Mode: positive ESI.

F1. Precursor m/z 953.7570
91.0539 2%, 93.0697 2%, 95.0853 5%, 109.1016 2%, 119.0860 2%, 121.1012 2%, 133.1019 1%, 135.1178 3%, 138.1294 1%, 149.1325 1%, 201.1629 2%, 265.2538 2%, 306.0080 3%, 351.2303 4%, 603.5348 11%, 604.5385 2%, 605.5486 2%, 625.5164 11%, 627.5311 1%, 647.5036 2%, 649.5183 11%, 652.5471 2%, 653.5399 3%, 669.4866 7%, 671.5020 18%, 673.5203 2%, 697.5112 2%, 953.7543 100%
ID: Best ion formula, uncertain: C61H102NaO6+. Eluted at 70.4 min.
Peak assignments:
91.0539 = C7H7+
93.0697 = C7H9+
95.0853 = C7H11+
109.1016 = C8H13+
119.0860 = C9H11+
121.1012 = C9H13+
133.1019 = C10H13+
135.1178 = C10H15+
149.1325 = C11H17+
265.2538 = C18H33O+
351.2303 = C22H32NaO2+
605.5486 = C37H74NaO4+
625.5164 = C39H70NaO4+
627.5311 = C39H72NaO4+
669.4866 = C43H66NaO4+
953.7543 = precursor

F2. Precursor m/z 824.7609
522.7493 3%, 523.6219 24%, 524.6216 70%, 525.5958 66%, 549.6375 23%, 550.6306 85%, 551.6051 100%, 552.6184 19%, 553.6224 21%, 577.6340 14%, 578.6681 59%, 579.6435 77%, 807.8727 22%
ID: Best ion formula, uncertain: C51H100NO6+. The selected precursor is its M+2 isotope peak. Eluted at 70.4 min.

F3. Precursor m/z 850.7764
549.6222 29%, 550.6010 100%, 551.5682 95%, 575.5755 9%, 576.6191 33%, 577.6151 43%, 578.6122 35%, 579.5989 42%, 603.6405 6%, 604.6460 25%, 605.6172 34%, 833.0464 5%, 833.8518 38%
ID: Best ion formula, uncertain: C53H102NO6+. The selected precursor is its M+2 isotope peak. Eluted at 70.4 min.

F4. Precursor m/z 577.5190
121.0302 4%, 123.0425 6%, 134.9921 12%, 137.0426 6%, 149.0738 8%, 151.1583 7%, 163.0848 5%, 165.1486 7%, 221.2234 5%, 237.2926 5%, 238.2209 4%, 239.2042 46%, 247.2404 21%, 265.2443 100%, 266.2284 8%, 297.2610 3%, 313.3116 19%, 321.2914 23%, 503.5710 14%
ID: Best ion formula, uncertain: C37H69O4+. A better scan would help confirm this. Eluted at 70.4 min.

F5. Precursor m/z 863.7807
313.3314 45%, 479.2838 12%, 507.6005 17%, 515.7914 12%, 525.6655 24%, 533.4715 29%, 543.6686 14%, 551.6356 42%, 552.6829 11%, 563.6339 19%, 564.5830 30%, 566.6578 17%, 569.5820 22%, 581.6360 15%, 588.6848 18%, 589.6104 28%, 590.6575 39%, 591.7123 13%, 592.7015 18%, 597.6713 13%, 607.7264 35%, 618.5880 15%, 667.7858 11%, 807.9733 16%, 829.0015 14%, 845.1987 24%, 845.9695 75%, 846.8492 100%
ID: Best ion formula, uncertain: C53H103N2O6+. This ion alone may not settle the call. Eluted at 70.4 min.

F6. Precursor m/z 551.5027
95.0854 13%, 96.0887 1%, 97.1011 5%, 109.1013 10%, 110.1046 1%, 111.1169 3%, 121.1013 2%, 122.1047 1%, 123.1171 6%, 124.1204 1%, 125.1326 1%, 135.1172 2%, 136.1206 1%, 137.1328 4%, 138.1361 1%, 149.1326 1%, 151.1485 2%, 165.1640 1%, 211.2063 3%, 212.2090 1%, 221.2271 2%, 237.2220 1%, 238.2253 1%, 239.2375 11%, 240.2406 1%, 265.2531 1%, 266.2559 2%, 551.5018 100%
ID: Ion formula C35H67O4+; adduct and structure open. Class: Glycerolipids. Eluted at 70.4 min.
Peak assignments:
95.0854 = C7H11+
97.1011 = C7H13+
109.1013 = C8H13+
111.1169 = C8H15+
121.1013 = C9H13+
123.1171 = C9H15+
125.1326 = C9H17+
135.1172 = C10H15+
137.1328 = C10H17+
149.1326 = C11H17+
151.1485 = C11H19+
165.1640 = C12H21+
211.2063 = C14H27O+
221.2271 = C16H29+
237.2220 = C16H29O+
239.2375 = C16H31O+
265.2531 = C18H33O+
551.5018 = precursor

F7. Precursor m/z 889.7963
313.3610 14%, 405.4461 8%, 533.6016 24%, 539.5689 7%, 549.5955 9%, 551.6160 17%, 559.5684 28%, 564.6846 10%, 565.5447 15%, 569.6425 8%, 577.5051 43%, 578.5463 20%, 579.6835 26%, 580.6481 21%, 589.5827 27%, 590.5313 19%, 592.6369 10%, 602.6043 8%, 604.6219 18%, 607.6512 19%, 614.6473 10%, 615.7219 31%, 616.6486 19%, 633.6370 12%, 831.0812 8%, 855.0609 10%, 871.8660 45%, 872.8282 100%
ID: Best ion formula, uncertain: C55H105N2O6+. This ion alone may not settle the call. Eluted at 70.5 min.

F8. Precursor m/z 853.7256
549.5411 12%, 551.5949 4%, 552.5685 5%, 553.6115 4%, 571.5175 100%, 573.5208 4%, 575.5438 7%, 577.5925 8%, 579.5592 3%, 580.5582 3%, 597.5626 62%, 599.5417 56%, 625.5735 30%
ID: Ion formula C53H98NaO6+; adduct and structure open. Class: Glycerolipids. A better scan would help confirm this. Eluted at 70.5 min.
Peak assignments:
549.5411 = C40H69+
577.5925 = C39H77O2+
597.5626 = C41H73O2+
599.5417 = C40H71O3+

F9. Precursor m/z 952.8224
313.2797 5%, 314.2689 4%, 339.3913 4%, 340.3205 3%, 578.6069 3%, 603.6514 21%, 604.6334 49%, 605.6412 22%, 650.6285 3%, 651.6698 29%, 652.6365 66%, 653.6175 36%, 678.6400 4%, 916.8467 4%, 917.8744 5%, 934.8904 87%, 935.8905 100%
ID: Best ion formula, uncertain: C61H108NO6+. The selected precursor is its M+2 isotope peak. Eluted at 70.5 min.

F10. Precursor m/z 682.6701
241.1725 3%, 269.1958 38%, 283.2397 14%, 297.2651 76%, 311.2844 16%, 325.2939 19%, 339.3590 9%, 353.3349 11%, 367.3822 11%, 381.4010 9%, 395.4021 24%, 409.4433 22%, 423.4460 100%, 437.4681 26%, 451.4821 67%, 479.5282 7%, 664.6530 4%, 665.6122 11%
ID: Best ion formula, uncertain: C43H88NO4+. Eluted at 70.6 min.

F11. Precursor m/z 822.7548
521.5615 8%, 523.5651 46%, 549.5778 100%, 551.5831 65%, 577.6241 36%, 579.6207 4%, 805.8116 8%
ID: Best ion formula, uncertain: C51H100NO6+. A better scan would help confirm this. Eluted at 70.6 min.

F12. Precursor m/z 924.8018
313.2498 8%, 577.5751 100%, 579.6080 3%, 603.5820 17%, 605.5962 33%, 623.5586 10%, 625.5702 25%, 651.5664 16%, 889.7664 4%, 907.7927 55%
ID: Ion formula C59H106NO6+; adduct and structure open. Eluted at 70.7 min.

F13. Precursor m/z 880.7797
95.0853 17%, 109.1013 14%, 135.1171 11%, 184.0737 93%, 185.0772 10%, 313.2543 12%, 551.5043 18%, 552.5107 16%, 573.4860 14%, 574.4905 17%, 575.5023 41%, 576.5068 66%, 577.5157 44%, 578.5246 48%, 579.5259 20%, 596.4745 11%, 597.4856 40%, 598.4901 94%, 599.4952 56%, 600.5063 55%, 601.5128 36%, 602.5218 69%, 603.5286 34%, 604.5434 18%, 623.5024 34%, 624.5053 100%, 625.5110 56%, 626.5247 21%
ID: Small ions: 135.1171 C10H15+, 109.1013 C8H13+, 95.0853 C7H11+. Eluted at 70.7 min.

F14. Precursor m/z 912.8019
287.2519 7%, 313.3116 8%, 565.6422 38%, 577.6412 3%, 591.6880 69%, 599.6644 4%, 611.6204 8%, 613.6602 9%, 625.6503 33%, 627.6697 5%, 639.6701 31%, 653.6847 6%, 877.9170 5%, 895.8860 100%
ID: Best ion formula, uncertain: C58H106NO6+. Eluted at 70.8 min.

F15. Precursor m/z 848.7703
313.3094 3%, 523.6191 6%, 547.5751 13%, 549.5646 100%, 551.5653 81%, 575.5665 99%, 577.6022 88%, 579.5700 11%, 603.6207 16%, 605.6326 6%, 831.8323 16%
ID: Best ion formula, uncertain: C53H102NO6+. A better scan would help confirm this. Eluted at 70.8 min.

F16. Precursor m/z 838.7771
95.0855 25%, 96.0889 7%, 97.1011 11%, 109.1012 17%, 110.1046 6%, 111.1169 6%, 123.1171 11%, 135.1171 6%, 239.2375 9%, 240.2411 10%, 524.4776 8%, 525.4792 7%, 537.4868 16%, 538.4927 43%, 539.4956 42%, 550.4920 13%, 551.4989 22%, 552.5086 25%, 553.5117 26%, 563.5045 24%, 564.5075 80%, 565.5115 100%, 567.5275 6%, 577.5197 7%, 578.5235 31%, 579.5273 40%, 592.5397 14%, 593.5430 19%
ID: Best ion formula, uncertain: C52H102NO6+. The selected precursor is its M+2 isotope peak. Eluted at 70.8 min.

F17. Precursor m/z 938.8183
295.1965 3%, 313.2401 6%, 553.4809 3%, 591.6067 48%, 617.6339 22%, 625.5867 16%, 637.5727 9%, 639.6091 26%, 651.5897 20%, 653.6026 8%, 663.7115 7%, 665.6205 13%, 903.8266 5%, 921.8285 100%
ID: Best ion formula, uncertain: C60H108NO6+. Eluted at 70.8 min.

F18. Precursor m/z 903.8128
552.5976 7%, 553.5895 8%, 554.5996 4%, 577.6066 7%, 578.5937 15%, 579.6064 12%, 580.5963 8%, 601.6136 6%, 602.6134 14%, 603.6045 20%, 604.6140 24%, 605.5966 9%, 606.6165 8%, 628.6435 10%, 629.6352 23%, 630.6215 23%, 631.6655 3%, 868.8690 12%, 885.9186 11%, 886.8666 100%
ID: Best ion formula, uncertain: C56H107N2O6+. This ion alone may not settle the call. Eluted at 70.9 min.

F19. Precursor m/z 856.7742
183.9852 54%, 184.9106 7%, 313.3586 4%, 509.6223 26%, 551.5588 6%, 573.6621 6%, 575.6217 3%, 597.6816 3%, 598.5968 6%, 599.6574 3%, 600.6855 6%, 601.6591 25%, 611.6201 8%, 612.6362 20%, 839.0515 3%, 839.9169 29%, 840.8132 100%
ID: Best ion formula, uncertain: C55H102NO5+. A better scan would help confirm this. Much of the strong signal is not assigned to this ion. Eluted at 70.9 min.

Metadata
Source: Homo sapiens
MS platform: LTQ Orbitrap Velos
Method: lipidomics, positive mode
Treatment: icMERS-CoV infection
Time: 3 hours
Material: Calu-3 2B4 cells
Title: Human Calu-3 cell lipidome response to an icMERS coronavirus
